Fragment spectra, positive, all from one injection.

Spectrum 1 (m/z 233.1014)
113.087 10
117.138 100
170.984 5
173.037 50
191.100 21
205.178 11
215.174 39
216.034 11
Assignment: The ion is C10H17O6+. This scan alone may not settle the call. Some main peaks are unassigned, so the spectrum may be mixed. Eluted at 4.3 min.

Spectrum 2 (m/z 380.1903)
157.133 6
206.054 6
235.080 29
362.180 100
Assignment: Neutral losses: H2O to 362.180. Small ions: 157.133 C8H17N2O+. Eluted at 4.4 min.

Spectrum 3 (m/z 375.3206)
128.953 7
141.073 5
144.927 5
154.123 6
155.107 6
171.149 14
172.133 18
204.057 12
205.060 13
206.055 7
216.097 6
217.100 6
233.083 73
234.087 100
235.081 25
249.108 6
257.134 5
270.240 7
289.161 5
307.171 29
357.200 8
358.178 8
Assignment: Small ions: 172.133 C9H18NO2+, 155.107 C9H15O2+, 154.123 C9H16NO+. Eluted at 4.5 min.

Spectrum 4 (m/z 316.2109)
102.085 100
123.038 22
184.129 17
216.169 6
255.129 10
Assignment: Ion formula probably C16H30NO5+. Some main peaks are unassigned, so the spectrum may be mixed. Eluted at 4.6 min.

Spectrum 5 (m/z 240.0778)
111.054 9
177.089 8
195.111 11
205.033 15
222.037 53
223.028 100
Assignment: The ion is C12H15ClNO2+. This scan alone may not settle the call. Some main peaks are unassigned, so the spectrum may be mixed. Eluted at 4.6 min.

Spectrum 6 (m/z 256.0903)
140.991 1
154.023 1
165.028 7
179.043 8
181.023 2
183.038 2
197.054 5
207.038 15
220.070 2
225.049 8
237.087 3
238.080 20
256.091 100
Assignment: Neutral losses: H2O to 238.080, CH5N to 225.049, 2 H2O to 220.070, C3H9NO2 to 165.028. Eluted at 4.7 min.

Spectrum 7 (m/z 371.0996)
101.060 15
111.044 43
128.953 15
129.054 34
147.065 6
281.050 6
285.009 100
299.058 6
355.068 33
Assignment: Small ions: 111.044 C6H7O2+, 101.060 C5H9O2+. Eluted at 4.9 min.

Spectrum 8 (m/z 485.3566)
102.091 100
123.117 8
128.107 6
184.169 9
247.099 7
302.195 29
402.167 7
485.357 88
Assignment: Likely CC1(C)CC(OC(=O)CCC(=O)OC2CC(C)(C)N(CCO)C(C)(C)C2)CC(C)(C)N1CCO (C26H48N2O6, [M+H]+). Class: Piperidines. Eluted at 5.0 min.
Chance of each structure for C26H48N2O6 [M+H]+: CC1(C)CC(OC(=O)CCC(=O)OC2CC(C)(C)N(CCO)C(C)(C)C2)CC(C)(C)N1CCO 0.71; CCON1C(C)(C)CC(OC(=O)CCC(=O)OC2CC(C)(C)N(OCC)C(C)(C)C2)CC1(C)C 0.04; other 0.25
Peak formulas, by exact mass: m/z 485.357 C26H49N2O6+ precursor; m/z 302.195 C15H28NO5+ from *OC(=O)CCC(=O)OC1CC(C)(C)N(CCO)C(C)(C)C1; m/z 184.169 C11H22NO+ from *C1CC(C)(C)N(CCO)C(C)(C)C1; m/z 128.107 C7H14NO+; m/z 123.117 C9H15+; m/z 102.091 C5H12NO+

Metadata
Sample origin: Mus musculus
MS platform: LTQ Orbitrap Velos
Method: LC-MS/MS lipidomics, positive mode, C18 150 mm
Time: 2 days
Strain: C57BL/6J
Treatment: West Nile virus E218A mutant
Extract: MPLEx chloroform/methanol, lipid phase
Material: brain cortex
Title: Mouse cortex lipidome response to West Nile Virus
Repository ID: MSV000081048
